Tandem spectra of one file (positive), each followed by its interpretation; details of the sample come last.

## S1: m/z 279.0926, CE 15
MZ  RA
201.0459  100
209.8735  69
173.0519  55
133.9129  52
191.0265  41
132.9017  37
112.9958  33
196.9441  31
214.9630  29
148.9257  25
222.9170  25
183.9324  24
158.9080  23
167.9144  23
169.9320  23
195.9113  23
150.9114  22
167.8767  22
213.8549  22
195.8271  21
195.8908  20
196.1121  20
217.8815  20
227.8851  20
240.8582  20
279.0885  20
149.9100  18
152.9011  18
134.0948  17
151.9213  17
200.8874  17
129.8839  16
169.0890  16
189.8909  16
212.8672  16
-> [M+H]+ of C18H15OP; best candidate, uncertain: Triphenylphosphine oxide, O=P(c1ccccc1)(c1ccccc1)c1ccccc1. Much of the strong signal is not assigned to this ion. tR 0.3 min.

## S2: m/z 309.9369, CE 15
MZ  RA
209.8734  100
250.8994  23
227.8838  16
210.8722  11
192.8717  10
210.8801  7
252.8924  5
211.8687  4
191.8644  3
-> Reads as inorganic or metal-containing ion. Estimated probability 0.80. tR 0.3 min.

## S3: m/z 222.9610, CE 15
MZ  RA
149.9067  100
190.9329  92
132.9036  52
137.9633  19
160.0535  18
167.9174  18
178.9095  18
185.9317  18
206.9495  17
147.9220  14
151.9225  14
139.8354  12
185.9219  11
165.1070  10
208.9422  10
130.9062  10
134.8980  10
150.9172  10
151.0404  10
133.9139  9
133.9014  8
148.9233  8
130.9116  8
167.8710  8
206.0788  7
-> Reads as inorganic or metal-containing ion. This scan alone may not settle the call. Estimated probability 0.78. The spectrum may be mixed. tR 0.3 min.

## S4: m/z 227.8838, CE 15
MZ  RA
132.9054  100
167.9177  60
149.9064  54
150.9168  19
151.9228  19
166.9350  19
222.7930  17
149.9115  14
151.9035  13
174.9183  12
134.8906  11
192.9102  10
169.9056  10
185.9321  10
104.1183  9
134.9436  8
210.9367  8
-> Reads as inorganic or metal-containing ion. Estimated probability 0.80. tR 0.4 min.

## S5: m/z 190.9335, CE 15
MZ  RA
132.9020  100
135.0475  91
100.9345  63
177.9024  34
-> Reads as inorganic or metal-containing ion. This scan alone may not settle the call. Estimated probability 0.78. tR 0.4 min.

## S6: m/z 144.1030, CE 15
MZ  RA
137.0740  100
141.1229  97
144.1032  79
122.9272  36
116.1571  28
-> Tentative composition C7H14NO2+. This scan alone may not settle the call. Much of the strong signal is not assigned to this ion. tR 0.4 min.

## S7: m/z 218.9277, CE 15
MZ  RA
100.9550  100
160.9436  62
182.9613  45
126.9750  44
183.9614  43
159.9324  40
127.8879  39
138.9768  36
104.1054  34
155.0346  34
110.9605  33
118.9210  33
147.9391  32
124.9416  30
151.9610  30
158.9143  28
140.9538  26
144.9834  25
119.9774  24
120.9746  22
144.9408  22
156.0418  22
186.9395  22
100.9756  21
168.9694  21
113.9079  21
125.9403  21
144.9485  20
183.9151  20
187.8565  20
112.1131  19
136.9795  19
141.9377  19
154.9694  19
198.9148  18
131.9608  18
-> Not annotated. tR 0.5 min.

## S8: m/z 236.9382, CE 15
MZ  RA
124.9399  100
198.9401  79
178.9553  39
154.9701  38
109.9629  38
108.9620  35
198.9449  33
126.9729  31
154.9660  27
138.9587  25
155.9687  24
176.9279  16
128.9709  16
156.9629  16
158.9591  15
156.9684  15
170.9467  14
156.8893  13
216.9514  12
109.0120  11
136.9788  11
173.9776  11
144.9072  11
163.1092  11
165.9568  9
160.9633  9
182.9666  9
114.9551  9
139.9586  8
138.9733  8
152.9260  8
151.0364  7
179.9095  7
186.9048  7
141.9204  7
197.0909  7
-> Reads as inorganic or metal-containing ion. This scan alone may not settle the call. Estimated probability 0.78. tR 0.5 min.

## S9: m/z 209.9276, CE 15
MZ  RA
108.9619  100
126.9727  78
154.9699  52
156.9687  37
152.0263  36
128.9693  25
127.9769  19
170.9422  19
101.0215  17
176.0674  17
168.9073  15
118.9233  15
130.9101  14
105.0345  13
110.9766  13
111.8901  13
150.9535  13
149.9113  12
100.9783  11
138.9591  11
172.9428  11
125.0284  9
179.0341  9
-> Reads as inorganic or metal-containing ion. This scan alone may not settle the call. Estimated probability 0.78. The spectrum may be mixed. tR 0.6 min.

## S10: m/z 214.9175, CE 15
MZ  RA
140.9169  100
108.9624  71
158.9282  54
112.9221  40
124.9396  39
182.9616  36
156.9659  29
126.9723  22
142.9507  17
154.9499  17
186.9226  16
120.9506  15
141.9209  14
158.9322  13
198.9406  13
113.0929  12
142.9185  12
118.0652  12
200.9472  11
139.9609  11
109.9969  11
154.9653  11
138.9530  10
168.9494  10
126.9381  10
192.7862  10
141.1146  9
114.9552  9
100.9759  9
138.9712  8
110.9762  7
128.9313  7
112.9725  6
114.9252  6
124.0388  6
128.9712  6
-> Reads as inorganic or metal-containing ion. Estimated probability 0.80. tR 0.6 min.

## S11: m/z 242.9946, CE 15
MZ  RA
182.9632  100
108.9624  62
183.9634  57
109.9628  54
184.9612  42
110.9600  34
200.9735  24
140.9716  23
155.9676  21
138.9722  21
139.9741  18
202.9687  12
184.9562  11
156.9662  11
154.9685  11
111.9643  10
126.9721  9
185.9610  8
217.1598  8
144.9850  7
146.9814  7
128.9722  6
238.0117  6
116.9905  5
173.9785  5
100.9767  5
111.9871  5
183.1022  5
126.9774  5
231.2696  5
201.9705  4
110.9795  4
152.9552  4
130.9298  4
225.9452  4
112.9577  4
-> Reads as inorganic or metal-containing ion. Estimated probability 0.80. tR 0.6 min.

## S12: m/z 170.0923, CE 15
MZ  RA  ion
109.0761  100  C6H9N2+ loss of CH3NO2
170.0931  62  C7H12N3O2+ (precursor)
125.0712  47  C6H9N2O+ loss of CH3NO
124.0863  40  C6H10N3+ loss of CH2O2
126.1022  30  C6H12N3+ loss of CO2
110.0815  23
107.0606  21  C6H7N2+ loss of CH5NO2
164.8267  12
159.1351  11
148.8092  10
155.8616  10
107.8672  9
150.0537  9
134.0845  8
163.0930  8
153.0171  8
158.9726  8
113.9065  7
127.1054  7
122.0413  7
109.9564  7
117.9964  7
135.9026  7
110.0709  6  C5H8N3+ loss of C2H4O2
132.9639  6
105.0708  6
116.9207  6
160.9584  6
159.9840  6
107.8440  6
118.9163  5
135.0509  5
113.8869  5
114.9411  5
141.0656  5  C6H9N2O2+ loss of CH3N
140.1837  4
-> C7H12N3O2+; most likely C7H11N3O2 as [M+H]+. No structure assigned. Estimated probability 0.77. tR 0.6 min.
Possible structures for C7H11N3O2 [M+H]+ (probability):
1-Methyl-L-histidine, Cn1cnc(CC(N)C(=O)O)c1, p=24%
1-(1H-imidazol-2-yl)propan-2-ylcarbamic acid, CC(Cc1ncc[nH]1)NC(=O)O, p=8%
Ipronidazole, CC(C)c1ncc([N+](=O)[O-])n1C, p=4%
something else, p=64%

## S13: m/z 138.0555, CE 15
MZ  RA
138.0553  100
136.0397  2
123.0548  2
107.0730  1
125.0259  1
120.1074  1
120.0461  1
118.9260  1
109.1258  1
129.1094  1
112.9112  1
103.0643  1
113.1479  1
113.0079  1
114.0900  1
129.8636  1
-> Composition C7H8NO2+; not identified further. This scan alone may not settle the call. tR 0.7 min.

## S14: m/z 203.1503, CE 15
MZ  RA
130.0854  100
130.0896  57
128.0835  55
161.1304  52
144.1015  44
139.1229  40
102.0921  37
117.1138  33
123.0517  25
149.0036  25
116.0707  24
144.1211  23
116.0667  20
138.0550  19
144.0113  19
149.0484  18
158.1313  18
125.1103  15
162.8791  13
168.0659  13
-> Low-mass fragments fit 139.1229 C8H15N2+, 117.1138 C4H13N4+, 116.0707 C5H10NO2+. tR 0.7 min.

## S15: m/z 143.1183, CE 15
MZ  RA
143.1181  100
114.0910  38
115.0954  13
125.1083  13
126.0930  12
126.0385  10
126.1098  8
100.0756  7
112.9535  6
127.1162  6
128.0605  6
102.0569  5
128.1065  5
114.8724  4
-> Tentative composition C7H15N2O+. tR 0.8 min.

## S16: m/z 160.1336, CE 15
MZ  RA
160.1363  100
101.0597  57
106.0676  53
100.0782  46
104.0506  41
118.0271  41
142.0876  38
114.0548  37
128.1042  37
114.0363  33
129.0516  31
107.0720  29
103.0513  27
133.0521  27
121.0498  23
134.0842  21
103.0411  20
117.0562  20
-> Tentative composition C8H18NO2+. This scan alone may not settle the call. Much of the strong signal is not assigned to this ion. tR 0.8 min.

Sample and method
Acquired on: Waters SYNAPT G2-S
